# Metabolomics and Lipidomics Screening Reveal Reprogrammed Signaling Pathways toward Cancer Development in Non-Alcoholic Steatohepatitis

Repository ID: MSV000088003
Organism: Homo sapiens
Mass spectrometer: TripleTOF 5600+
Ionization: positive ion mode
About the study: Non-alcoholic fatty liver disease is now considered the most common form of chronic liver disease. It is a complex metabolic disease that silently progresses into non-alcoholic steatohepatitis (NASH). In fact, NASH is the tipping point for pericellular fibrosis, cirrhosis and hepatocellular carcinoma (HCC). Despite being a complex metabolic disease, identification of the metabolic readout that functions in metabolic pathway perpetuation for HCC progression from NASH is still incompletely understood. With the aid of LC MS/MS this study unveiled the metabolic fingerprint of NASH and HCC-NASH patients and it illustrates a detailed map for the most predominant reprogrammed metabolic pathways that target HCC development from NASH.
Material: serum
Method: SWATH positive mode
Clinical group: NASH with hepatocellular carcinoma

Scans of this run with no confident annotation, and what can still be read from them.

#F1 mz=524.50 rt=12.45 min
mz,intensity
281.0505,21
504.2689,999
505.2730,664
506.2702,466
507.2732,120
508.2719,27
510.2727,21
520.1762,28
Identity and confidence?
Reads as siloxane background ion. This scan alone may not settle the call.

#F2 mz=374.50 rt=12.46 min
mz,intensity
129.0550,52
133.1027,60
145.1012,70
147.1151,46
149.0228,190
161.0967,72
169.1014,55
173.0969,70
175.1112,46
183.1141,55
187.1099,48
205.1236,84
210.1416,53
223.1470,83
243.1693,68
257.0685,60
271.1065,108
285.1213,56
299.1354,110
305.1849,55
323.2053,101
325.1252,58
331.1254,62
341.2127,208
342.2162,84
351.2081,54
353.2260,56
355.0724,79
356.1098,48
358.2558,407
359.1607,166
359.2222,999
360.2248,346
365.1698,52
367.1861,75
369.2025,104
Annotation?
Reads as siloxane background ion. This scan alone may not settle the call.

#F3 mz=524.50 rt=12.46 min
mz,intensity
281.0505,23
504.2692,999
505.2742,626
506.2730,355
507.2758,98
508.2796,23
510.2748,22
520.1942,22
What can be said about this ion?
Reads as siloxane background ion. This scan alone may not settle the call.

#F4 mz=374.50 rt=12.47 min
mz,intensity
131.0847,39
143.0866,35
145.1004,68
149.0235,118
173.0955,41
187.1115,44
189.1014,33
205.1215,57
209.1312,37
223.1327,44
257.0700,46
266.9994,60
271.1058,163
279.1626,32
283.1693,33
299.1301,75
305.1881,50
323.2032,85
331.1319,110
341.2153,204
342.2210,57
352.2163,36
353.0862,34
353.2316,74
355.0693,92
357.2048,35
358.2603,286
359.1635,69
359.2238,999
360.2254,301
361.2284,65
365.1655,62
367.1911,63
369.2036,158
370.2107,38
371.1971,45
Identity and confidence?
Reads as siloxane background ion. This scan alone may not settle the call.

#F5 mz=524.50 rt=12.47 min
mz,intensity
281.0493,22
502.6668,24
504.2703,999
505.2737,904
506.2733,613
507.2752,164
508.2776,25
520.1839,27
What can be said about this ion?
Reads as siloxane background ion. This scan alone may not settle the call.

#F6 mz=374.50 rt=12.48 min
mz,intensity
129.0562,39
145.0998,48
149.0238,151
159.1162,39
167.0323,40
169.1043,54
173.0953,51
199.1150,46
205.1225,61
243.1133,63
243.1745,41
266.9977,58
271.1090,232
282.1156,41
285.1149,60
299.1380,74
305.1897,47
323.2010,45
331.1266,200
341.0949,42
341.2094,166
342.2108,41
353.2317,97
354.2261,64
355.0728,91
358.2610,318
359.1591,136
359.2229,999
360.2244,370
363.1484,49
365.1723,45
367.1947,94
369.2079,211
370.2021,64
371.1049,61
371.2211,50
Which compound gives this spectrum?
Reads as siloxane background ion. This scan alone may not settle the call.

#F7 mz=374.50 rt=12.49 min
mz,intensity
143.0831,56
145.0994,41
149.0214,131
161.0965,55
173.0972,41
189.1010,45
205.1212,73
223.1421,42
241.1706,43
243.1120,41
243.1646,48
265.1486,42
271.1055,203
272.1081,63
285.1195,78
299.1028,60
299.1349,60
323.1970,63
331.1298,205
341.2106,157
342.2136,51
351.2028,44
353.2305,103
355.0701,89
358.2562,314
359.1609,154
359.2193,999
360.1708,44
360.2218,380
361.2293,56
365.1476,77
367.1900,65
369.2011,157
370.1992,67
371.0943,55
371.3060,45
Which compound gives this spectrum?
Reads as siloxane background ion. This scan alone may not settle the call.

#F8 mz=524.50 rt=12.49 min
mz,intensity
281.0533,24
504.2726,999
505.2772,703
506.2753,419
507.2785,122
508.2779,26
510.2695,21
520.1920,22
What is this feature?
Reads as siloxane background ion. This scan alone may not settle the call.

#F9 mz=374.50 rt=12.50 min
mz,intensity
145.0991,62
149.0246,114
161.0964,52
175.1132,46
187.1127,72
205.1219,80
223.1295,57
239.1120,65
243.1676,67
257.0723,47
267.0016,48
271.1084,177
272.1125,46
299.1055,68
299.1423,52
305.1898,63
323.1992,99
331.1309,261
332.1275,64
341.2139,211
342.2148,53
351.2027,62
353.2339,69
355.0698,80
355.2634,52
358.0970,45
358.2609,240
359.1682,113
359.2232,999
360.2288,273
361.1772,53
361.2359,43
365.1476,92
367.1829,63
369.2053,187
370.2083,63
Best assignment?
Reads as siloxane background ion. This scan alone may not settle the call.

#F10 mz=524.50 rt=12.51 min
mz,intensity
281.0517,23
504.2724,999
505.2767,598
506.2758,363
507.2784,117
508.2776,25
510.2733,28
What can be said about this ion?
Reads as siloxane background ion. This scan alone may not settle the call.

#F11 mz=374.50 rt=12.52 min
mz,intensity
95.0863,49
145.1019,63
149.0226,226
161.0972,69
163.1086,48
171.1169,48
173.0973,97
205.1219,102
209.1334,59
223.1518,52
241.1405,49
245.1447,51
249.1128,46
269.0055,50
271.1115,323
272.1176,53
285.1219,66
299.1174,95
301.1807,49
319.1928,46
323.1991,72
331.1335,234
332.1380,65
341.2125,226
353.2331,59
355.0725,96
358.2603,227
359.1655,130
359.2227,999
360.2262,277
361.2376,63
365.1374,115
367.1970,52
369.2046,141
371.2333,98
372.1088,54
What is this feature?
Reads as siloxane background ion. This scan alone may not settle the call.

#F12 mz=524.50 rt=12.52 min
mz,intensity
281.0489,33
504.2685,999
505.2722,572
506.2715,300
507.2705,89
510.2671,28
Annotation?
Reads as siloxane background ion. This scan alone may not settle the call.

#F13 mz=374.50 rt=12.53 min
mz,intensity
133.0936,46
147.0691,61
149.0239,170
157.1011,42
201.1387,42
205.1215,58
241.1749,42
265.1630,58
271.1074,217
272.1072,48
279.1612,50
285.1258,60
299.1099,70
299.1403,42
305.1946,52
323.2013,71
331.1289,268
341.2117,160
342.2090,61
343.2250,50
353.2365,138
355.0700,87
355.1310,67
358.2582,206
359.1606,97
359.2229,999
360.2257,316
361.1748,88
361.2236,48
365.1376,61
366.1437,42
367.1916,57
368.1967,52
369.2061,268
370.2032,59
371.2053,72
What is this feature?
Reads as siloxane background ion. This scan alone may not settle the call.

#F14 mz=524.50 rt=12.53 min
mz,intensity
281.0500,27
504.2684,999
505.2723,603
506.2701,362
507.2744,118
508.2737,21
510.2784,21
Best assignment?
Reads as siloxane background ion. This scan alone may not settle the call.

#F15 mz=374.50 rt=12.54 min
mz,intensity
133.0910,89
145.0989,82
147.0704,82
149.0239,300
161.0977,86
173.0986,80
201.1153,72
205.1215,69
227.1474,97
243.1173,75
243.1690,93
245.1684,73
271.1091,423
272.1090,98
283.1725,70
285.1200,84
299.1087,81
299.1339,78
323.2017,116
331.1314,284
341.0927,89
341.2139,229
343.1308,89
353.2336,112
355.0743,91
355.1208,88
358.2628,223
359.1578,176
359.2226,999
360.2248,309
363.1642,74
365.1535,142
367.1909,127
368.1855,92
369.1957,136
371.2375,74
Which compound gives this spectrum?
Reads as siloxane background ion. This scan alone may not settle the call.

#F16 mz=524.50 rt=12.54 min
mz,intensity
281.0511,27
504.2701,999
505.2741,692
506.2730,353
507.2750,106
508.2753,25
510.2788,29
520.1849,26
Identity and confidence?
Reads as siloxane background ion. This scan alone may not settle the call.
